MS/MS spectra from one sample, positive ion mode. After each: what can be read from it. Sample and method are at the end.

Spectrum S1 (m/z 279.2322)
{"data": {"67.0563": 321,"79.0546": [168, "C6H7+"],"81.0714": 999,"82.0742": 98,"83.0869": 114,"93.0700": [217, "C7H9+ loss of C11H22O2"],"95.0867": [849, "C7H11+ loss of C11H20O2"],"96.0888": 127,"107.0855": [118, "C8H11+ loss of C10H20O2"],"109.1020": [779, "C8H13+ loss of C10H18O2"],"121.1014": [146, "C9H13+ loss of C9H18O2"],"123.1175": [225, "C9H15+ loss of C9H16O2"],"131.0844": 126,"133.1023": [106, "C10H13+ loss of C8H18O2"]}}
Which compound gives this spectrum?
Ion formula C18H31O2+; adduct and structure open. Likely class: Fatty Acyls. (p = 1.00). Elutes at 496 s.

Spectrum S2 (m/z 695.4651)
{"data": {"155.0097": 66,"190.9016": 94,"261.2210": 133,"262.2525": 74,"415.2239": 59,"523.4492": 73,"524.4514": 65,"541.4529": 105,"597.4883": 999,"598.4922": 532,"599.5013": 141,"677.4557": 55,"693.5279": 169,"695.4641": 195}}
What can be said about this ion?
Likely formula C39H67O8P ([M+H]+, ion C39H68O8P+). Elutes at 609 s.

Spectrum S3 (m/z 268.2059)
{"data": {"130.0663": [132, "C9H8N+ loss of C10H18"],"156.0808": [81, "C11H10N+ loss of C8H16"],"167.0745": 100,"168.0801": 146,"170.0971": [106, "C12H12N+ loss of C7H14"],"180.0818": 127,"181.0876": 141,"182.0965": [999, "C13H12N+ loss of C6H14"],"183.1025": 270,"194.0970": 65,"196.1126": [424, "C14H14N+ loss of C5H12"],"197.1188": 137,"210.1281": [82, "C15H16N+ loss of C4H10"],"268.2060": [722, "C19H26N+ (precursor)"]}}
What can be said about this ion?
Likely formula C19H25N ([M+H]+, ion C19H26N+). (p = 0.86). Elutes at 491 s.

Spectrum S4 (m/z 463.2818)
{"data": {"81.0726": 49,"95.0873": 147,"98.9843": [539, "H4O4P+"],"109.1015": [89, "C8H13+"],"121.1009": [69, "C9H13+"],"127.0158": [370, "C2H8O4P+"],"149.1347": 56,"155.0110": [999, "C3H8O5P+"],"183.0417": [680, "C5H12O5P+"],"201.0537": [82, "C5H14O6P+"],"263.2360": 60,"337.2729": 960,"338.2770": 293,"339.2800": 59}}
Annotation?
[M+H]+ of C23H43O7P; a weak lead is CCCCCC=CCC=CCCCCCCCC(=O)OCC(O)COP(=O)(O)OCC or something close to it. Likely class: Glycerophospholipids. (p = 0.52). Elutes at 461 s.
Possible structures for C23H43O7P [M+H]+ (probability): CCCCCC=CCC=CCCCCCCCC(=O)OCC(O)COP(=O)(O)OCC: 0.41 | CCCCCC=CCC=CCCCCCCCC(=O)OC(CO)COP(=O)(O)OCC (in silico): 0.05 | other: 0.54

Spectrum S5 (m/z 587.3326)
{"data": {"95.0858": [53, "C7H11+"],"109.1024": [82, "C8H13+"],"120.9681": [94, "C2H2O4P+"],"155.1093": 67,"173.1200": 32,"415.2233": [51, "C19H37NaO6P+ loss of C9H16O3"],"433.2313": 49,"467.3752": 131,"468.3784": 35,"489.3552": [999, "C28H50NaO5+ loss of H3PO4"],"490.3578": 405,"491.3710": [86, "C28H52NaO5+ loss of HO4P"],"507.3703": 62,"587.3310": [402, "C28H53NaO9P+ (precursor)"]}}
Best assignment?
Probably PA 25:1;O, C28H53O9P, as [M+Na]+. (p = 0.72). Elutes at 526 s.

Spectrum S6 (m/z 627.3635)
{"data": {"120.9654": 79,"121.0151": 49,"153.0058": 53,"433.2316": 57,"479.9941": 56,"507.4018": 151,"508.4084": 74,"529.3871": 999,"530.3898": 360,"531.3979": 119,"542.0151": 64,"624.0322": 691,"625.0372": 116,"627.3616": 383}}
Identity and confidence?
Probably PA 28:2;O, C31H57O9P, as [M+Na]+. Elutes at 560 s.

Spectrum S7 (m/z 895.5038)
{"data": {"425.2144": [109, "C17H33N2O10+"],"461.2709": 76,"483.2441": 112,"493.3117": [60, "C21H46N2NaO9+"],"895.5031": [999, "C46H72N4NaO12+ (precursor)"]}}
Identity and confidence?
Tentative composition C46H72N4NaO12+. (p = 0.51). Elutes at 487 s.

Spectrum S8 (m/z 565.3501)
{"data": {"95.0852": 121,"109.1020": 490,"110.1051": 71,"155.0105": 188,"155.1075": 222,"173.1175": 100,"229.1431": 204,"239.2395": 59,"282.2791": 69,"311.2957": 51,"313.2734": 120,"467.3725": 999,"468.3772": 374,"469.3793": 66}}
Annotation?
Ion formula C28H54O9P+; adduct and structure open. Elutes at 527 s.

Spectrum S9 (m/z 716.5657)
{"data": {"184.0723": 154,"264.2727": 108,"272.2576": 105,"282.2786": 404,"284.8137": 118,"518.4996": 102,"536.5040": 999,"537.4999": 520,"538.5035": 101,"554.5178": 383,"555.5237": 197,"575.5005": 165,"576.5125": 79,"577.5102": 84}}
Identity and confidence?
Tentative composition C40H78NO9+. This scan alone may not settle the call. Elutes at 608 s.

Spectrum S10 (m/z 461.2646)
{"data": {"95.0842": 14,"148.9980": [299, "C2H7NaO4P+"],"151.0030": 17,"176.9928": [30, "C3H7NaO5P+"],"223.0347": [100, "C5H13NaO6P+"],"224.0367": 19,"257.2464": 15,"313.2745": [297, "C19H37O3+ loss of C2H6NaO4P"],"314.2772": 84,"353.2667": [89, "C19H38NaO4+ loss of C2H5O3P"],"354.2727": 29,"415.2190": 50,"443.2523": 41,"461.2631": [999, "C21H43NaO7P+ (precursor)"]}}
Best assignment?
[M+Na]+ of C21H43O7P; a weak lead is CCCCCCCCCCCCCCCC(=O)OCC(O)COP(=O)(O)OCC or something close to it. Likely class: Glycerophospholipids. (p = 0.67). Elutes at 480 s.
Possible structures for C21H43O7P [M+Na]+ (probability): CCCCCCCCCCCCCCCC(=O)OCC(O)COP(=O)(O)OCC: 0.67 | other: 0.33

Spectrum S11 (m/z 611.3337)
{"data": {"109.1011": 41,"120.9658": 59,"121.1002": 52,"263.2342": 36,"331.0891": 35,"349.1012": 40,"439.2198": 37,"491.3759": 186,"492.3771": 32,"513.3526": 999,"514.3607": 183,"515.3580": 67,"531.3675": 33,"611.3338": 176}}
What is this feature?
Ion formula C30H53NaO9P+; adduct and structure open. Another ion of the same compound would help confirm this. Elutes at 503 s.

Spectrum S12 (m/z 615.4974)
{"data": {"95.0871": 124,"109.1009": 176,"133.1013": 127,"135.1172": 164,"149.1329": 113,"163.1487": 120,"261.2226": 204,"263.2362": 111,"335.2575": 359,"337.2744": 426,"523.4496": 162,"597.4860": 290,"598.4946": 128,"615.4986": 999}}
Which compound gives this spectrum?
Tentative composition C39H67O5+. Elutes at 594 s.

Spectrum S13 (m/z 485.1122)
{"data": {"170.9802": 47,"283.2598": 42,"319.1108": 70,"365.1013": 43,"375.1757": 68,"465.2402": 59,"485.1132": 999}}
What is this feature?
Ion formula C23H21F3N2NaO3S+; adduct and structure open. Another ion of the same compound would help confirm this. Elutes at 502 s.

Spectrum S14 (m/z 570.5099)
{"data": {"245.2277": [140, "C18H29+"],"250.2521": 92,"262.2537": [885, "C18H32N+"],"263.2505": 170,"272.2589": [152, "C16H34NO2+"],"280.2636": [788, "C18H34NO+"],"281.2679": 193,"298.2746": [479, "C18H36NO2+"],"299.2764": 92,"534.4880": [299, "C34H64NO3+ loss of 2 H2O"],"535.4933": 90,"552.4991": [999, "C34H66NO4+ loss of H2O"],"553.5012": 362,"570.5078": [83, "C34H68NO5+ (precursor)"]}}
Which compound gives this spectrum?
Likely formula C34H67NO5 ([M+H]+, ion C34H68NO5+). (p = 0.99). Elutes at 619 s.

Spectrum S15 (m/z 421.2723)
{"data": {"85.1042": 15,"98.9849": [381, "H4O4P+"],"100.9902": 11,"127.0171": 12,"155.0108": [999, "C3H8O5P+"],"156.0119": 27,"157.0171": 15,"183.0418": [467, "C5H12O5P+"],"185.0466": 10,"211.0594": 14,"247.0859": 17}}
Identity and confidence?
Tentative composition C21H42O6P+. (p = 0.58). Elutes at 480 s.

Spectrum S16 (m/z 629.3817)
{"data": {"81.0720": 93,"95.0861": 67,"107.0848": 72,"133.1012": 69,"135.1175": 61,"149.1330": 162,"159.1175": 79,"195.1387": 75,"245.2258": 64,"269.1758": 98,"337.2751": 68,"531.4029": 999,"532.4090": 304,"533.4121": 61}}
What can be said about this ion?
Ion formula C33H58O9P+; adduct and structure open. Elutes at 535 s.

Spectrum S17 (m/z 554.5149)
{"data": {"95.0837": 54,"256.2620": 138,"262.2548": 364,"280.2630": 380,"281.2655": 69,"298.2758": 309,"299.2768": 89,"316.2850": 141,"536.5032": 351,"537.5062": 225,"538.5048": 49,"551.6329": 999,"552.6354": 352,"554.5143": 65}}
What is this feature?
Ion formula C34H68NO4+; adduct and structure open. Elutes at 640 s.

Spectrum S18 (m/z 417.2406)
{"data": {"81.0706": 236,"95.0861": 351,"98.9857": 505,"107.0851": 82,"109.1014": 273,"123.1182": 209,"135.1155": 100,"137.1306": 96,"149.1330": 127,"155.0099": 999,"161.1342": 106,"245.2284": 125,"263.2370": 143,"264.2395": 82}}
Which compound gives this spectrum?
Tentative composition C21H38O6P+. Another ion of the same compound would help confirm this. Elutes at 436 s.

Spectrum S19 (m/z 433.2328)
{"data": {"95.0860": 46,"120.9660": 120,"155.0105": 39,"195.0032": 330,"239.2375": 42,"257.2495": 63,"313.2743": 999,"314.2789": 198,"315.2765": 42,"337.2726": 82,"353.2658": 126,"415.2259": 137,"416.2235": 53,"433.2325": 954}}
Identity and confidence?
Ion formula C19H39NaO7P+; adduct and structure open. Elutes at 451 s.

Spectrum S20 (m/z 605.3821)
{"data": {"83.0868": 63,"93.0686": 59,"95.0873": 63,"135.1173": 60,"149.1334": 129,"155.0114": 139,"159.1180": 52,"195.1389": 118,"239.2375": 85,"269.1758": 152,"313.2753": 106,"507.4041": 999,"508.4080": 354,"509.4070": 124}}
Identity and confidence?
Tentative composition C31H58O9P+. Elutes at 558 s.

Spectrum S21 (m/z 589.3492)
{"data": {"81.0702": [49, "C6H9+"],"95.0870": 79,"109.1025": [221, "C8H13+"],"121.1022": [47, "C9H13+"],"133.1012": [55, "C10H13+"],"155.0114": [88, "C3H8O5P+"],"155.1060": 171,"173.1167": 71,"229.1443": [103, "C12H21O4+"],"263.2355": 66,"337.2752": [54, "C21H37O3+"],"491.3733": [999, "C30H51O5+ loss of H3PO4"],"492.3765": 362,"493.3844": 70}}
Annotation?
A weak lead: PA 27:3;O, C30H53O9P, [M+H]+. (p = 0.64). Elutes at 503 s.

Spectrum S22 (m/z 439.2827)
{"data": {"85.1016": 29,"95.0859": [46, "C7H11+"],"98.9849": [273, "H4O4P+"],"109.1017": 33,"127.0160": [199, "C2H8O4P+"],"155.0107": [584, "C3H8O5P+"],"183.0414": [543, "C5H12O5P+"],"184.0453": 27,"201.0531": [61, "C5H14O6P+"],"239.2385": 40,"257.2480": 21,"313.2739": [999, "C19H37O3+ loss of C2H7O4P"],"314.2773": 212,"315.2786": 26}}
Identity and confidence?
[M+H]+ of C21H43O7P; a weak lead is CCCCCCCCCCCCCCCC(=O)OCC(O)COP(=O)(O)OCC or something close to it. Likely class: Glycerophospholipids. (p = 0.69). Elutes at 480 s.
Possible structures for C21H43O7P [M+H]+ (probability): CCCCCCCCCCCCCCCC(=O)OCC(O)COP(=O)(O)OCC: 0.69 | CCCCCCCCCCCCCCCC(=O)OCC(O)COP(=O)(OC)OC: 0.07 | other: 0.24

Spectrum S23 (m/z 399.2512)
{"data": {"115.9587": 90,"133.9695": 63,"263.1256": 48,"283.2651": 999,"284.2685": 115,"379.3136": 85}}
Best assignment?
Ion formula C18H40O7P+; adduct and structure open. This scan alone may not settle the call. Much of the strong signal is not assigned to this ion. Elutes at 446 s.

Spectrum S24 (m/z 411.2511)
{"data": {"71.0877": 40,"81.0713": 56,"85.1018": [56, "C6H13+"],"95.0862": [132, "C7H11+"],"98.9849": [453, "H4O4P+"],"109.1022": [79, "C8H13+"],"123.1176": 34,"155.0109": [901, "C3H8O5P+"],"156.0144": 46,"173.0213": [147, "C3H10O6P+"],"239.2368": [103, "C16H31O+ loss of C3H9O6P"],"313.2737": [999, "C19H37O3+ loss of H3PO4"],"314.2777": 212,"315.2804": 32}}
What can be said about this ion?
Probably LPA 16:0, C19H39O7P, as [M+H]+. (p = 0.78). Elutes at 451 s.

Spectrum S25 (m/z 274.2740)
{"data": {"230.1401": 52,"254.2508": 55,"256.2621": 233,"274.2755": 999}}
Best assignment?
Tentative composition C16H36NO2+. Elutes at 518 s.

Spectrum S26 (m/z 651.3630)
{"data": {"81.0702": 27,"120.9669": 45,"133.1012": [56, "C10H13+"],"371.1303": 37,"439.2214": 34,"531.4068": 109,"532.4077": 26,"553.3871": [999, "C33H54NaO5+ loss of H3PO4"],"554.3880": 410,"555.3962": 38,"572.3959": 23,"648.4775": 100,"649.4635": 25,"651.3585": [225, "C33H57NaO9P+ (precursor)"]}}
What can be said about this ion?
A weak lead: PA 30:4;O, C33H57O9P, [M+Na]+. (p = 0.66). Elutes at 536 s.

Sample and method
Source given for the study: food metagenome
Instrument: maXis
Preparation in this study: Ethanol extraction; C18 reversed-phase UPLC with Bruker maXis Impact QTOF mass spectrometry.
Study design: Untargeted metabolomics of food samples from a human diet study, extracted with ethanol and analysed by LC-MS on a QTOF instrument.
Material: food
Extract: ethanol
Method: C18 RP-UPLC, Bruker maXis Impact QTOF
Data set: ONR - Human Diet - QTOF
Tags: food
